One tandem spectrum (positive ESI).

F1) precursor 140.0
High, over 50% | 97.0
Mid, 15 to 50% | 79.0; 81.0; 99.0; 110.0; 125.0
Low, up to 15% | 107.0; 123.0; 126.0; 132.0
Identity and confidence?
Ion formula probably C2H7NO4P+. A better scan would help confirm this. Eluted at 33 s.

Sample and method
MS platform: Maxis II HD Bruker q-TOF
Preparation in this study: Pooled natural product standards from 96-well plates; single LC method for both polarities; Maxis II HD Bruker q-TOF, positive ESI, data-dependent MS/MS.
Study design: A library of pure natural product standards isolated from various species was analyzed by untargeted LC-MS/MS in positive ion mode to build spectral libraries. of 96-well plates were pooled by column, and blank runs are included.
Run type: standard
Dataset: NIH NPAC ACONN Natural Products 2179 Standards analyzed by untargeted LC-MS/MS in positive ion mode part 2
